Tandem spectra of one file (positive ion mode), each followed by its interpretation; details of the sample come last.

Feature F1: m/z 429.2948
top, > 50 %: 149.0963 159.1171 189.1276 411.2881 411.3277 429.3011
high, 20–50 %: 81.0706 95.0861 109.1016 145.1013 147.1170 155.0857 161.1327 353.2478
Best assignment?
Candidate ion formulas, none certain: C22H41N2O6+ (score 0.56, explains 89%). Top candidate: [M+H]+ of C22H40N2O6. Under C22H41N2O6+: assigned ions: 411.2881 C22H39N2O5+, 189.1276 C13H17O+, 161.1327 C12H17+, 159.1171 C12H15+, 155.0857 C12H11+, 149.0963 C10H13O+, 147.1170 C11H15+, 145.1013 C11H13+, 109.1016 C8H13+, 95.0861 C7H11+, 81.0706 C6H9+. Observed at 9.2 min.

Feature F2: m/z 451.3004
top, > 50 %: 81.0706 [C6H9+] 95.0862 [C7H11+] 162.0221 [C5H8NO3S+] 179.0487
high, 20–50 %: 76.0223 [C2H6NS+] 93.0705 [C7H9+] 107.0860 [C8H11+] 109.1016 [C8H13+] 121.1016 [C9H13+] 135.1172 [C10H15+] 144.0115 [C5H6NO2S+] 149.1328 [C11H17+] 451.3045 [C25H43N2O3S+ precursor]
mid, 5–20 %: 123.1172 [C9H15+]
Which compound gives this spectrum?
Likely formula C25H42N2O3S ([M+H]+, ion C25H43N2O3S+). Likely class: Carboxylic acids and derivatives. (p = 0.75). Observed at 9.2 min.
Ranked candidates for C25H42N2O3S [M+H]+: S-[(2E,6E,10E)-geranylgeranyl]-cysteinylglycine, CC(C)=CCCC(C)=CCCC(C)=CCCC(C)=CCSCC(N)C(=O)NCC(=O)O 0.47; something else 0.53

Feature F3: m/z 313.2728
top, > 50 %: 81.0706 [C6H9+] 83.0862 [C6H11+] 95.0861 [C7H11+] 97.1017 [C7H13+] 109.1016 [C8H13+] 185.0964 245.2266 [C18H29+ (loss of CH8O3)] 263.2371 [C18H31O+ (loss of CH6O2)]
high, 20–50 %: 121.1015 [C9H13+] 123.1171 [C9H15+] 133.1014 [C10H13+] 147.1170 [C11H15+] 161.1327 [C12H17+] 282.2793
Which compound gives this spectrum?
Probably FA 18:1;O methyl ester, C19H36O3, as [M+H]+. (p = 0.75). Observed at 9.2 min.

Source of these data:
Source: Mus musculus
Acquired on: Q Exactive
Preparation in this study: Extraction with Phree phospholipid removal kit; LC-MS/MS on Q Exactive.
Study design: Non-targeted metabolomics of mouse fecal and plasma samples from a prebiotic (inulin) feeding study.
Treatment: inulin prebiotic
Material: feces
Extract: Phree phospholipid removal kit
Project: Plasma and Fecal Samples
Tags: metabolomics, plasma
Accession: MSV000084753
